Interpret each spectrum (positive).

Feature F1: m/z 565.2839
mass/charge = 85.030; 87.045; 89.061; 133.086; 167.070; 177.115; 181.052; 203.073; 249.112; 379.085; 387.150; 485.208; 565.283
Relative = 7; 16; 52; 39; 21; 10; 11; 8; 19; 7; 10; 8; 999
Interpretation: Best ion formula, uncertain: C24H46NaO13+. This ion alone may not settle the call. RT = 140 s

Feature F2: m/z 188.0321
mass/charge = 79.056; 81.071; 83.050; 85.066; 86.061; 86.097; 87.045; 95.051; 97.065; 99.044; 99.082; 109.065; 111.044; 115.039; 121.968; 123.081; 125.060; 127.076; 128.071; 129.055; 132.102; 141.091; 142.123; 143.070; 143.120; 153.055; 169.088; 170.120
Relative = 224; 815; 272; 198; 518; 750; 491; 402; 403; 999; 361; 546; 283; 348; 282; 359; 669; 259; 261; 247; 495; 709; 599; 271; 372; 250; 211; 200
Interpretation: Low-mass fragments fit 115.039 C5H7O3+, 111.044 C6H7O2+. RT = 39 s

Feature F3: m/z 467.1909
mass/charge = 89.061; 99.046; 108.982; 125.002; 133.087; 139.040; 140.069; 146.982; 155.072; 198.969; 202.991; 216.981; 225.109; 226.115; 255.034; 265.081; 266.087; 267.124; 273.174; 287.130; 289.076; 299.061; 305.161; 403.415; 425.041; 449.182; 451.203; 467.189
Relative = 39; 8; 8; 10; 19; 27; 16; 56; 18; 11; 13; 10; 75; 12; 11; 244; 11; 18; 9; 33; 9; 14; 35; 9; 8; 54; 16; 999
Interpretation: Neutral losses: H2O to 449.182, C6H12O6 to 287.130. Low-mass fragments fit 139.040 C7H7O3+. RT = 92 s

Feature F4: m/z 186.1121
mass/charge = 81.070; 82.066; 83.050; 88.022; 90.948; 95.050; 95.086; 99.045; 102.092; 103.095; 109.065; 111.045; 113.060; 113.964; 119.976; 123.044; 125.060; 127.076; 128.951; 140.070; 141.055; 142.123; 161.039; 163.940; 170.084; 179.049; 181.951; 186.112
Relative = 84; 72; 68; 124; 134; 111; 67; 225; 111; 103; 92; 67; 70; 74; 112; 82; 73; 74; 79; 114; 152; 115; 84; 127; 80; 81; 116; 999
ion = C6H9+ (loss of C3H7NO3); -; C5H7O+ (loss of C4H9NO2); -; -; C6H7O+ (loss of C3H9NO2); C7H11+ (loss of C2H5NO3); C5H7O2+ (loss of C4H9NO); -; -; C7H9O+ (loss of C2H7NO2); C6H7O2+ (loss of C3H9NO); C6H9O2+ (loss of C3H7NO); -; -; C7H7O2+ (loss of C2H9NO); C7H9O2+ (loss of C2H7NO); C7H11O2+ (loss of C2H5NO); -; -; C7H9O3+ (loss of C2H7N); -; -; -; -; -; -; C9H16NO3+ precursor
Interpretation: Best ion formula, uncertain: C9H16NO3+. This ion alone may not settle the call. Estimated probability 0.87. RT = 32 s

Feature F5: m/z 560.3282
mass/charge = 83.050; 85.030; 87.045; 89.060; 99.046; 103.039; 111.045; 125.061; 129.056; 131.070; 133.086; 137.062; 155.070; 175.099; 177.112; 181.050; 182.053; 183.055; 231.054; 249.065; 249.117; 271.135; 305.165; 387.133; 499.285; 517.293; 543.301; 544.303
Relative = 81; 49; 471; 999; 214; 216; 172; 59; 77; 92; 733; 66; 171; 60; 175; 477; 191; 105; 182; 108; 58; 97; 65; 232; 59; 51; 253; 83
ion = C5H7O+; -; C4H7O2+; C4H9O2+; -; C4H7O3+; C6H7O2+; -; -; C6H11O3+; -; -; C8H11O3+; -; C8H17O4+; C9H9O4+; -; -; C12H9NO4+•; -; -; -; -; -; -; -; C24H47O13+ (loss of NH3); -
Interpretation: C24H50NO13+; most likely C24H46O13 as [M+NH4]+. No structure assigned. Estimated probability 0.76. RT = 141 s

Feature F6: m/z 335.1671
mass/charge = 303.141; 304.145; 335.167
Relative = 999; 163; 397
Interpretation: Neutral losses: CH4O to 303.141. Formula candidates: C19H27O3S+ 0.11. RT = 101 s

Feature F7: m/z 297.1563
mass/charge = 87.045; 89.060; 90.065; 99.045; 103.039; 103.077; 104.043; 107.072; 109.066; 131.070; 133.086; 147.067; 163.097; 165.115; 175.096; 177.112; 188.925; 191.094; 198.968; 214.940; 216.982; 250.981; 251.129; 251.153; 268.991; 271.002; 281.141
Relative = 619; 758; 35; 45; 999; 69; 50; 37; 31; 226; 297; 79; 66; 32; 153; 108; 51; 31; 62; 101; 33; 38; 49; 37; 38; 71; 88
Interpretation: Likely magnesium adduct ion: MgC17H23NO2+. Estimated probability 0.78. RT = 92 s

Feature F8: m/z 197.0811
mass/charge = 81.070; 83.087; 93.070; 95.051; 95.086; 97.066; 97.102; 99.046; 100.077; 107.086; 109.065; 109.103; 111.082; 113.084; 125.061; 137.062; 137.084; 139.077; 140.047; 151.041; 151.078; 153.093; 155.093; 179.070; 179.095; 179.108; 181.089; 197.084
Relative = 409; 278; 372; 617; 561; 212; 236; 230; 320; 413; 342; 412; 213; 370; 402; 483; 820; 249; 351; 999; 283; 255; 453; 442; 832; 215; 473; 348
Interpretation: C10H13O4+; most likely C10H12O4 as [M+H]+. No structure assigned. Much of the strong signal is not assigned to this ion. RT = 7 s

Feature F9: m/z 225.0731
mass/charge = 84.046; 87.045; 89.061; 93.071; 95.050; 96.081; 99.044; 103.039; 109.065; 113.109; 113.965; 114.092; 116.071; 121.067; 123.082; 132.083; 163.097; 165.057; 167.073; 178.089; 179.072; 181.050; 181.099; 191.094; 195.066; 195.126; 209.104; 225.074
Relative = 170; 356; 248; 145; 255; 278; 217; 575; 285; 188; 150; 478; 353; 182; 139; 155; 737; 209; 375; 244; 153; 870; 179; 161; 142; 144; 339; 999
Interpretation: Best ion formula, uncertain: C9H14NaO5+. This ion alone may not settle the call. Much of the strong signal is not assigned to this ion. RT = 38 s

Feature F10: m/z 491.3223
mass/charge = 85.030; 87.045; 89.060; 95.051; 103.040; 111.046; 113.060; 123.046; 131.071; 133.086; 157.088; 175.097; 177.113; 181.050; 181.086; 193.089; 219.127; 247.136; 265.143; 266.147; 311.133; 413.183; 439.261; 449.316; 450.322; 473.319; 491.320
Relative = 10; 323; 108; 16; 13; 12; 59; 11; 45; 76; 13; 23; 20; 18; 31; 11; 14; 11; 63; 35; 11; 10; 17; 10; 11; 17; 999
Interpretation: Low-mass fragments fit 131.071 C6H11O3+, 113.060 C6H9O2+, 89.060 C4H9O2+, 87.045 C4H7O2+. Commonly read as 89.060 (polyethylene glycol unit), though other structures fit. RT = 128 s

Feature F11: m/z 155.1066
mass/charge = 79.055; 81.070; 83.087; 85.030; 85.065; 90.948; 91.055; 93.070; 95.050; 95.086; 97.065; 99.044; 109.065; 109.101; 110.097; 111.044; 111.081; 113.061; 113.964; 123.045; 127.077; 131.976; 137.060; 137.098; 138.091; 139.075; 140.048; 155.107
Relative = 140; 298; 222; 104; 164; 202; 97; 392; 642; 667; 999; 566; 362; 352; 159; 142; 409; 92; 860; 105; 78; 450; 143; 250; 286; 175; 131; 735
ion = C6H7+ (loss of C3H8O2); C6H9+ (loss of C3H6O2); -; -; C5H9O+ (loss of C4H6O); -; C7H7+ (loss of C2H8O2); C7H9+ (loss of C2H6O2); C6H7O+ (loss of C3H8O); C7H11+ (loss of C2H4O2); C6H9O+ (loss of C3H6O); C5H7O2+ (loss of C4H8); C7H9O+ (loss of C2H6O); C8H13+ (loss of CH2O2); -; C6H7O2+ (loss of C3H8); C7H11O+ (loss of C2H4O); -; -; -; -; -; -; -; -; C8H11O2+ (loss of CH4); -; C9H15O2+ precursor
Interpretation: C9H15O2+; most likely C9H14O2 as [M+H]+. No structure assigned. Estimated probability 0.84. RT = 94 s

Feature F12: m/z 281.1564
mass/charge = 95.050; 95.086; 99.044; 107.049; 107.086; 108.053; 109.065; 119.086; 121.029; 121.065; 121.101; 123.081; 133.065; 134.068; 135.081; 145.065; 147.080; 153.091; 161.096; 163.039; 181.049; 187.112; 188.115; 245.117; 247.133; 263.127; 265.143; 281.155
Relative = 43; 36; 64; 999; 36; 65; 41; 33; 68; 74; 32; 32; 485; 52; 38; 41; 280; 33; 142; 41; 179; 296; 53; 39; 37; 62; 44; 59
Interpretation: Low-mass fragments fit 121.065 C8H9O+, 107.049 C7H7O+, 99.044 C5H7O2+. Formula candidates: C16H25O2S+ 0.45. RT = 193 s

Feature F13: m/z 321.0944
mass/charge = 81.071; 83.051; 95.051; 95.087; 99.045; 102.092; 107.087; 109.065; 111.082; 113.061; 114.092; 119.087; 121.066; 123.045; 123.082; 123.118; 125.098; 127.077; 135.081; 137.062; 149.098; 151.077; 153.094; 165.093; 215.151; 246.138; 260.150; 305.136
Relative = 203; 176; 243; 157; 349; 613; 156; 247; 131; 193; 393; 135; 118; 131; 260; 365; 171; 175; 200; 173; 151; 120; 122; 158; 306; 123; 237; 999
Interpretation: Low-mass fragments fit 135.081 C9H11O+, 123.045 C7H7O2+, 114.092 C6H12NO+, 109.065 C7H9O+, 102.092 C5H12NO+, 99.045 C5H7O2+. RT = 147 s

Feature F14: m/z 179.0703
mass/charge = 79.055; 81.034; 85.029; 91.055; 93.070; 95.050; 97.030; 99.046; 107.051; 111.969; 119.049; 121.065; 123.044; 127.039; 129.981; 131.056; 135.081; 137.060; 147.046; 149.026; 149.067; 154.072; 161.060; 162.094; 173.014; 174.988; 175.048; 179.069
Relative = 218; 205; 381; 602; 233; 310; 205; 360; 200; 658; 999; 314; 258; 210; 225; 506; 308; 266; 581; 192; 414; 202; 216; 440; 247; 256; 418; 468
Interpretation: The ion is C10H11O3+. RT = 33 s

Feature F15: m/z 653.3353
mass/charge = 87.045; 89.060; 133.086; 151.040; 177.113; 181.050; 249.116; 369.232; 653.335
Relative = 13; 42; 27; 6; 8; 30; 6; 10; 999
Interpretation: Low-mass fragments fit 89.060 C4H9O2+. Commonly read as 89.060 (polyethylene glycol unit), though other structures fit. RT = 150 s

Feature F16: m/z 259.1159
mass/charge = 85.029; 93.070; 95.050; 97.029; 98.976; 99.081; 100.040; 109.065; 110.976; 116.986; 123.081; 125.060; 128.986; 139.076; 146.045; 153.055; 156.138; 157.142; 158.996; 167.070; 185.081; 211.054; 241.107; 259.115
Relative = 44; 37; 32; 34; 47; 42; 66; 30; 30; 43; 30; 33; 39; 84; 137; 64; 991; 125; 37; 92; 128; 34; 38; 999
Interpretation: Low-mass fragments fit 153.055 C8H9O3+, 100.040 C4H6NO2+. RT = 107 s

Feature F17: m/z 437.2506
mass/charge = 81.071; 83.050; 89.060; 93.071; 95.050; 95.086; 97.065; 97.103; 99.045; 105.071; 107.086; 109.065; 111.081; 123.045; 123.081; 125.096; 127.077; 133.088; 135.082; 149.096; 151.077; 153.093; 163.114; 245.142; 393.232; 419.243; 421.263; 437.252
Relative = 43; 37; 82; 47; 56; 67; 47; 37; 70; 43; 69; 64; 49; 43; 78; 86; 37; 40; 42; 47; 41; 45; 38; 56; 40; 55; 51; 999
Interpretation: Best ion formula, uncertain: C22H38NaO7+. This spectrum alone may not be enough to confirm it. RT = 201 s

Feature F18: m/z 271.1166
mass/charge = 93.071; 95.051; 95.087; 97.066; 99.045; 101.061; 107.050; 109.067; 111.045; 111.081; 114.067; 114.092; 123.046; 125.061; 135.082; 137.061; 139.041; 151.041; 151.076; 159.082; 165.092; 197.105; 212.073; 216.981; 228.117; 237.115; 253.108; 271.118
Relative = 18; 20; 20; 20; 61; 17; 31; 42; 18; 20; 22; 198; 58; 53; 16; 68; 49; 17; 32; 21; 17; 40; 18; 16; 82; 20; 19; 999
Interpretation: Best ion formula, uncertain: C13H19O6+. This spectrum alone may not be enough to confirm it. RT = 93 s

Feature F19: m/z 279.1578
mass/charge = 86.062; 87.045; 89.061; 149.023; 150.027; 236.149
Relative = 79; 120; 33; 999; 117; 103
ion = -; C4H7O2+ (loss of C12H16O2); -; C8H5O3+ (loss of C8H18O); -; -
Interpretation: Best ion formula, uncertain: C16H23O4+. Class: Benzene and substituted derivatives. Estimated probability 0.69. RT = 50 s

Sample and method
Species named by the depositors: Homo sapiens
Acquired on: Q Exactive
Preparation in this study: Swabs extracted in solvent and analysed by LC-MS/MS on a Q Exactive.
Material: car surface swab
Title: MS Group 3 through 3
